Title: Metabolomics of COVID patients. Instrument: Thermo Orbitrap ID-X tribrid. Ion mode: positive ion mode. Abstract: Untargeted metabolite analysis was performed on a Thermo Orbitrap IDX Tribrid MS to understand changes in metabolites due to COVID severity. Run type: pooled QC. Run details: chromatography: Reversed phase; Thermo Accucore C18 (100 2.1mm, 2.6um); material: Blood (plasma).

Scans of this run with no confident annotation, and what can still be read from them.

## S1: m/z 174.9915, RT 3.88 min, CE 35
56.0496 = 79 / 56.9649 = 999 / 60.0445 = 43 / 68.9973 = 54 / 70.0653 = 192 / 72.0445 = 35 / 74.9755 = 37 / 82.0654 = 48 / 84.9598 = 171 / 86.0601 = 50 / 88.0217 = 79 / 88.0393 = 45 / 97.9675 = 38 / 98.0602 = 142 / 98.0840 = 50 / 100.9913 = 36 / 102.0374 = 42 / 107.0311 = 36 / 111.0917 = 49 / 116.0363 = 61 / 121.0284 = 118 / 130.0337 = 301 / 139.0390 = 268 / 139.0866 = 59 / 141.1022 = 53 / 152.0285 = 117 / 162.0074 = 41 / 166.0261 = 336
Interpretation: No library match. Formula: undetermined. The spectrum may be mixed.

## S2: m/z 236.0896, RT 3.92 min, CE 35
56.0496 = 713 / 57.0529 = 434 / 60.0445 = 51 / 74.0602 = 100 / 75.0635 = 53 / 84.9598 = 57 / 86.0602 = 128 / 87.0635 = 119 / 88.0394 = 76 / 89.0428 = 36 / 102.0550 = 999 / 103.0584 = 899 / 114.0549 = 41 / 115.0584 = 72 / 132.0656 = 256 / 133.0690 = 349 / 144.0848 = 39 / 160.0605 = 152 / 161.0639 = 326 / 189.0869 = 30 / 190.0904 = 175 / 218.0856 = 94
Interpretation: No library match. Formula: undetermined. Low-mass fragments fit 160.0605 C6H10NO4+, 132.0656 C5H10NO3+, 102.0550 C4H8NO2+, 88.0394 C3H6NO2+, 86.0602 C4H8NO+, 74.0602 C3H8NO+, 60.0445 C2H6NO+, 56.0496 C3H6N+. The spectrum may be mixed.

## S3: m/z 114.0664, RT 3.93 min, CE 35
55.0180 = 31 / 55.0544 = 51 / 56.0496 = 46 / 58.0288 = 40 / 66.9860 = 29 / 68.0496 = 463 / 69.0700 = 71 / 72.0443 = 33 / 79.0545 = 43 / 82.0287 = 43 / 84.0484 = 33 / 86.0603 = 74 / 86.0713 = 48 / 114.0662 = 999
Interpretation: Ion C4H8N3O+, likely [M+H]+ of C4H7N3O; structure open.

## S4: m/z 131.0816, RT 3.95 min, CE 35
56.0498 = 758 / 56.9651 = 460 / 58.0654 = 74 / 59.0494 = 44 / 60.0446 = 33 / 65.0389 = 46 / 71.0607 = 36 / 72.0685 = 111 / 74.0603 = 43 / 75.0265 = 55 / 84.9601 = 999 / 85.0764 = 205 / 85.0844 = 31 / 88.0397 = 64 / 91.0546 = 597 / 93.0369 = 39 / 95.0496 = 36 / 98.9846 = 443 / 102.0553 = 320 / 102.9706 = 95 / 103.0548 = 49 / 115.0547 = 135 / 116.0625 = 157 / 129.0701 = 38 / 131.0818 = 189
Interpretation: Ion C5H11N2O2+, likely [M+H]+ of C5H10N2O2; structure open. Some main peaks are unassigned, so the spectrum may be mixed. The spectrum may be mixed.

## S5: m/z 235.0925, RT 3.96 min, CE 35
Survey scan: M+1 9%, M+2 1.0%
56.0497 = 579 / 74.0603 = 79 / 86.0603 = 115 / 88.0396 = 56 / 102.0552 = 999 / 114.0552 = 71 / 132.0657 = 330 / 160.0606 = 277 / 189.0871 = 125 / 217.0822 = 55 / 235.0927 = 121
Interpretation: [M+H]+ of C8H14N2O6, probably Ethylenediaminetriacetic acid, O=C(O)CNCCN(CC(=O)O)CC(=O)O. Class: Carboxylic acids and derivatives.
Annotated peaks: 56.0497: C3H6N+; 74.0603: C3H8NO+; 86.0603: C4H8NO+; 88.0396: C3H6NO2+; 102.0552: C4H8NO2+ (*CCNCC(=O)O); 114.0552: C5H8NO2+; 132.0657: C5H10NO3+; 160.0606: C6H10NO4+ (*CCN(CC(=O)O)CC(=O)O); 189.0871: C7H13N2O4+ loss of CH2O2; 217.0822: C8H13N2O5+ loss of H2O; 235.0927: C8H15N2O6+ (precursor)
Structure candidates for C8H14N2O6 [M+H]+, most likely first: 0.71 Ethylenediaminetriacetic acid, O=C(O)CNCCN(CC(=O)O)CC(=O)O; 0.29 something else

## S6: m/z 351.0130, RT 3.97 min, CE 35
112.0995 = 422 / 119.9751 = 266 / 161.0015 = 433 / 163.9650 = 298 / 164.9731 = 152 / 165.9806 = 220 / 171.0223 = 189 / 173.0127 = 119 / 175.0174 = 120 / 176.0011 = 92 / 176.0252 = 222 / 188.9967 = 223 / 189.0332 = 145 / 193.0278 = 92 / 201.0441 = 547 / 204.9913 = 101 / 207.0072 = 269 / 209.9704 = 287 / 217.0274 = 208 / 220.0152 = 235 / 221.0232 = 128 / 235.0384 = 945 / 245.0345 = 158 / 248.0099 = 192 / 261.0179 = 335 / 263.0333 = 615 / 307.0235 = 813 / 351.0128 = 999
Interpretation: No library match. Ranked ion formulas (unconfirmed): C10H11N2O10S+ (score 0.22, explains 84%). Losses from the precursor: CO2 to 307.0235.

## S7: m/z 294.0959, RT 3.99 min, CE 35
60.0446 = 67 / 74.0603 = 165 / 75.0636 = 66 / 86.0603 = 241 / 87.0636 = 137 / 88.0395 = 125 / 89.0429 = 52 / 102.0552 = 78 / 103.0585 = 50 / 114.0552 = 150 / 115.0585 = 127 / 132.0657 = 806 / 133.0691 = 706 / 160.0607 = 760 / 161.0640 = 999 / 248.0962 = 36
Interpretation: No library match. Formula: undetermined. Low-mass fragments fit 160.0607 C6H10NO4+, 132.0657 C5H10NO3+, 114.0552 C5H8NO2+, 102.0552 C4H8NO2+, 88.0395 C3H6NO2+, 86.0603 C4H8NO+, 74.0603 C3H8NO+, 60.0446 C2H6NO+. The spectrum may be mixed.

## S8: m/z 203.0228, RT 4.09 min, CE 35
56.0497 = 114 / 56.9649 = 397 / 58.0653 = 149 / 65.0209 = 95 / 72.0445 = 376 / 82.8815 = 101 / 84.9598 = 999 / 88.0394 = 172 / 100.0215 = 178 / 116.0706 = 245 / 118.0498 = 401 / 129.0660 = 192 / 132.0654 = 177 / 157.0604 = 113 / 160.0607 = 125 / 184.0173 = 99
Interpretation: Reads as calcium adduct ion (CaC6H11O5+). A better scan would help confirm this.

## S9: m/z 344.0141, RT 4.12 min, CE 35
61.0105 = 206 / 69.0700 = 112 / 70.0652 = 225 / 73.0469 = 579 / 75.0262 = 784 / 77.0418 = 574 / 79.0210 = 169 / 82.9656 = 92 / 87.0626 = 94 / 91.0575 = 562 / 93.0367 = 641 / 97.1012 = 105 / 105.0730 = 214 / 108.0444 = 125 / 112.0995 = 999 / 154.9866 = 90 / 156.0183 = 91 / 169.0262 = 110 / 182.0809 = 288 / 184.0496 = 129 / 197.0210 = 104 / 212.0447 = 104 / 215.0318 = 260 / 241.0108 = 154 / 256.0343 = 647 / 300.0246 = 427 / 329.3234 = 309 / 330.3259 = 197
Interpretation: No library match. Formula: undetermined. Losses from the precursor: CO2 to 300.0246. Low-mass fragments fit 108.0444 C6H6NO+, 97.1012 C7H13+, 70.0652 C4H8N+, 69.0700 C5H9+. Possible markers: 70.0652 (proline immonium). The spectrum may be mixed.

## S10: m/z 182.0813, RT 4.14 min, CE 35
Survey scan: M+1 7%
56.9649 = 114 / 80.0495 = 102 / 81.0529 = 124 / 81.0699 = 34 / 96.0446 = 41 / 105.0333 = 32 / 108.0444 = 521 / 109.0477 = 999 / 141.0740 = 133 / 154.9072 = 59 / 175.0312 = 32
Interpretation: Best ion formula, uncertain: C9H12NO3+. Some main peaks are unassigned, so the spectrum may be mixed.

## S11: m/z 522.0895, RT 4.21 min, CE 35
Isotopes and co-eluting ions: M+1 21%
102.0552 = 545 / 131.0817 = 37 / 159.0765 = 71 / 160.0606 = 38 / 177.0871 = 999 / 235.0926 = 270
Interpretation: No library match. Ranked ion formulas (unconfirmed): C14H26N3O14P2+ (score 0.22, explains 100%). Low-mass fragments fit 159.0765 C6H11N2O3+, 102.0552 C4H8NO2+.

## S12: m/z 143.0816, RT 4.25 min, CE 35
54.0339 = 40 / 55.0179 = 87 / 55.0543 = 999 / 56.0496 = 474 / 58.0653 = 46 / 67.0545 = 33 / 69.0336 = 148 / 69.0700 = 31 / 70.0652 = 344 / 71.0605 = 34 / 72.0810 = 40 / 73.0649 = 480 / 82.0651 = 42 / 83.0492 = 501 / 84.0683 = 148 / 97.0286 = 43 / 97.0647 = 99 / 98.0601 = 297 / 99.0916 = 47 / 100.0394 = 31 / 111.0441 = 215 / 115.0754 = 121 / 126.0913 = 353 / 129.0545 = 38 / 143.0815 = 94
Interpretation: Ion C6H11N2O2+, likely [M+H]+ of C6H10N2O2; structure open. The spectrum may be mixed.
Annotated peaks: 55.0179: C3H3O+ loss of C3H8N2O; 55.0543: C4H7+ loss of C2H4N2O2; 56.0496: C3H6N+ loss of C3H5NO2; 58.0653: C3H8N+ loss of C3H3NO2; 69.0336: C4H5O+ loss of C2H6N2O; 70.0652: C4H8N+ loss of C2H3NO2; 72.0810: C4H10N+ loss of C2HNO2; 73.0649: C4H9O+ loss of C2H2N2O; 82.0651: C5H8N+ loss of CH3NO2; 83.0492: C5H7O+ loss of CH4N2O; 97.0286: C5H5O2+ loss of CH6N2; 98.0601: C5H8NO+ loss of CH3NO; 99.0916: C5H11N2+ loss of CO2; 143.0815: C6H11N2O2+ (precursor)

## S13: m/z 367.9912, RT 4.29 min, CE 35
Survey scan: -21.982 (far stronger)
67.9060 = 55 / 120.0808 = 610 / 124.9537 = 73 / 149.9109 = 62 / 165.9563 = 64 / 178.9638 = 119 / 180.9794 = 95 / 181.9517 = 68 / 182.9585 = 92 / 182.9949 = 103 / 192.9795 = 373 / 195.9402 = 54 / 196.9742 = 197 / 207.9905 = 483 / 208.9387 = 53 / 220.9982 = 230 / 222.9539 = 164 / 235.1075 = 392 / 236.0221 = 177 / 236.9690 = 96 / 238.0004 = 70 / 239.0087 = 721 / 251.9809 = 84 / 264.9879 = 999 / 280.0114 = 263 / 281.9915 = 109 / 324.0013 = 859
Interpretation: Reads as iron adduct ion (FeC9H14NO11+).

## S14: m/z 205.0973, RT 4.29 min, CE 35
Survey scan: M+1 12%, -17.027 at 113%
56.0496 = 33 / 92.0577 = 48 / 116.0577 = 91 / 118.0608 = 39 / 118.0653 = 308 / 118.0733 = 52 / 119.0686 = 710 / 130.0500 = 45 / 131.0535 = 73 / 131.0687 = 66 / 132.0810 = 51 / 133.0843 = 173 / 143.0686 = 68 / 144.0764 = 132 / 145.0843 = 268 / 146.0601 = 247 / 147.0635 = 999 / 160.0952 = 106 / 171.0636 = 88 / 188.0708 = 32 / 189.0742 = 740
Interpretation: Ion formula C11H13N2O2+; adduct and structure open. Some main peaks are unassigned, so the spectrum may be mixed.

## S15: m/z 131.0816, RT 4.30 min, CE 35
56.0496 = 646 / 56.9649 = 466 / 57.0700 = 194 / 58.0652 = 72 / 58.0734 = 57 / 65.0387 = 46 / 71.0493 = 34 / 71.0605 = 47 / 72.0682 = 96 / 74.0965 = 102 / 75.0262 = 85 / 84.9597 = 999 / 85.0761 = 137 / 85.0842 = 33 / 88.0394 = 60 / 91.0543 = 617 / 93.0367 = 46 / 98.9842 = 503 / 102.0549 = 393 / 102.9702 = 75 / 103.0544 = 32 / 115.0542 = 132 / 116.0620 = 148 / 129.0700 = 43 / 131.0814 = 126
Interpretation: Ion C5H11N2O2+, likely [M+H]+ of C5H10N2O2; structure open. Some main peaks are unassigned, so the spectrum may be mixed. The spectrum may be mixed.

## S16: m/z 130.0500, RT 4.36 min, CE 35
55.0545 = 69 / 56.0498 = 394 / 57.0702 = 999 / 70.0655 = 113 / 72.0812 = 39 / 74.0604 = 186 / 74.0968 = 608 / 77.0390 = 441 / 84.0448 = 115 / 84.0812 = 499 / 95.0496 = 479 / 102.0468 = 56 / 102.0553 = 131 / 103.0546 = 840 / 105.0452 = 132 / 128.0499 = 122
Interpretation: Ion formula C5H8NO3+; adduct and structure open. The spectrum may be mixed.

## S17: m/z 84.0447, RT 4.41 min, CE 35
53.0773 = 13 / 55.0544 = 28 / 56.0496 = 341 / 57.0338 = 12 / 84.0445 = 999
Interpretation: Ion C4H6NO+, likely [M+H]+ of C4H5NO; structure open. A better scan would help confirm this.
Annotated peaks: 56.0496: C3H6N+ loss of CO; 84.0445: C4H6NO+ (precursor)

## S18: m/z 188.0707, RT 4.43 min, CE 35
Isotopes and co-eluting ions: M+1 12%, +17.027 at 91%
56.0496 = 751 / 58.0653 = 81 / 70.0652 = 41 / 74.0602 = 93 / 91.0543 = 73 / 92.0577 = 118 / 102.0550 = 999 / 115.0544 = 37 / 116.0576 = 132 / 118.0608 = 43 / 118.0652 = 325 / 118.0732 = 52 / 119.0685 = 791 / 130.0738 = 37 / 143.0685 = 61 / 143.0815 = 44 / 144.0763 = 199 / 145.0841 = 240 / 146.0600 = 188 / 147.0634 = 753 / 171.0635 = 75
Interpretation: Ion formula C11H10NO2+; adduct and structure open. Another ion of the same compound would help confirm this.

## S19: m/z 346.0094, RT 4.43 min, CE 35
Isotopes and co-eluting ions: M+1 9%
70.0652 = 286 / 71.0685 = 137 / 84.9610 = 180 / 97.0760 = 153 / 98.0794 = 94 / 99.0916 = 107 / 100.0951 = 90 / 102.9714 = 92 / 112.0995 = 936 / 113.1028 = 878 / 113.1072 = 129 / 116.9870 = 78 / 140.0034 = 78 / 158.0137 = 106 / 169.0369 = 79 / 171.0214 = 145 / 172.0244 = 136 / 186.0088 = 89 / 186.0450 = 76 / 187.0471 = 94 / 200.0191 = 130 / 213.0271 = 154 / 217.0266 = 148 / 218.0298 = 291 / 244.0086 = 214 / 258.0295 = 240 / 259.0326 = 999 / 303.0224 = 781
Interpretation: Reads as iron adduct ion (FeC10H14N2O8+). A better scan would help confirm this.
